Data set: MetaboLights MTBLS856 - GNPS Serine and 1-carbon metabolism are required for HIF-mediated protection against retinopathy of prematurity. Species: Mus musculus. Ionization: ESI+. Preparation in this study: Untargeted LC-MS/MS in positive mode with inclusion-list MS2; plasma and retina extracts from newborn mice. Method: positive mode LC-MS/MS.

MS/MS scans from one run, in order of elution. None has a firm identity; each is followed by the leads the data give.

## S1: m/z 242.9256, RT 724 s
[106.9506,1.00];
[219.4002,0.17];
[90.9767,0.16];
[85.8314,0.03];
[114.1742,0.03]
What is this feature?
Probably not a sample metabolite as such: salt cluster ion, C3H3O6Na3K+. A better scan would help confirm this.

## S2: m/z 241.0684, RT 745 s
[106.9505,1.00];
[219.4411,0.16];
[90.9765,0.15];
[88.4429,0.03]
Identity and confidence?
Ion formula probably C9H14NaO6+. Another ion of the same compound would help confirm this. Much of the strong signal is not assigned to this ion.

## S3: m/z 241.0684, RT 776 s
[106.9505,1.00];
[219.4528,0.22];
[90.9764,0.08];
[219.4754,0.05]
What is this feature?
Ion formula probably C9H14NaO6+. Another ion of the same compound would help confirm this. Much of the strong signal is not assigned to this ion.

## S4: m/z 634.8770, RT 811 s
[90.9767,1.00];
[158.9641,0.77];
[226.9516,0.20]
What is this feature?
Probably not a sample metabolite as such: salt cluster ion, C9H9O18Na10+.

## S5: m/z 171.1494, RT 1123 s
[89.0709,1.00] = C3H9N2O+ (C6H10 lost);
[72.0444,0.92] = C3H6NO+ (C6H13N lost);
[171.1492,0.67] = C9H19N2O+ (precursor);
[124.0869,0.65];
[83.0855,0.26] = C6H11+ (C3H8N2O lost);
[125.0906,0.16];
[109.0760,0.11] = C6H9N2+ (C3H10O lost);
[55.0545,0.08] = C4H7+ (C5H12N2O lost);
[83.0603,0.04] = C4H7N2+ (C5H12O lost);
[92.0493,0.04] = C6H6N+ (C3H13NO lost);
[88.9523,0.04];
[110.0792,0.03];
[93.0573,0.03];
[96.0680,0.03]
Best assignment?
[M+H]+ of C9H18N2O; a weak lead is 3-Cyclohexyl-1,1-dimethylurea, CN(C)C(=O)NC1CCCCC1 or something close to it.
Ranked candidates for C9H18N2O [M+H]+: 3-Cyclohexyl-1,1-dimethylurea, CN(C)C(=O)NC1CCCCC1 0.32; not listed 0.68

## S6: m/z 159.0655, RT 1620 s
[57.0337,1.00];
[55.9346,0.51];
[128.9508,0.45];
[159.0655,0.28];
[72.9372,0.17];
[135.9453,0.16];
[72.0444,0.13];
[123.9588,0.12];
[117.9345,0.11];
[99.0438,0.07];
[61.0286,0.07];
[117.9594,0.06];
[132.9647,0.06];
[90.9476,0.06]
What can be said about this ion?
Ion formula probably C7H11O4+. Much of the strong signal is not assigned to this ion.

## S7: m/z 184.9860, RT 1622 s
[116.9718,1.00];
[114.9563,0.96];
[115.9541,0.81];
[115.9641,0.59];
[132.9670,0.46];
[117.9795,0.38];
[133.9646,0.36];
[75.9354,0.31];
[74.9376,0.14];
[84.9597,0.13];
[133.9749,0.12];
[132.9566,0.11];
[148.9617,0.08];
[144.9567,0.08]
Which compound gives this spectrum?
Reads as inorganic or metal-containing ion.

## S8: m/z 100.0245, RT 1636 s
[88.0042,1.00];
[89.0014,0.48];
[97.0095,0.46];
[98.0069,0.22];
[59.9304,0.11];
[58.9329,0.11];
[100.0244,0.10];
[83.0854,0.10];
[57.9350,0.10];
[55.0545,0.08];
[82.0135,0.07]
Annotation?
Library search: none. No formula scored well.

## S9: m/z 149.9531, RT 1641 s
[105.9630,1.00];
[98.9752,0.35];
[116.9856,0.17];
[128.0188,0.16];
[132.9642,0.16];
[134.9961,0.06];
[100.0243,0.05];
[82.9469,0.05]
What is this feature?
Reads as inorganic or metal-containing ion.

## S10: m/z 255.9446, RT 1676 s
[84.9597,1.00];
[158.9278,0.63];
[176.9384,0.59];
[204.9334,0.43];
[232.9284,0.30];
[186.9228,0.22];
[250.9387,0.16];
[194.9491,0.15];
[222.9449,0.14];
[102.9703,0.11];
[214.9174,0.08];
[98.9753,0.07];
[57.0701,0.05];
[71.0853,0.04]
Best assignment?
Reads as inorganic or metal-containing ion.
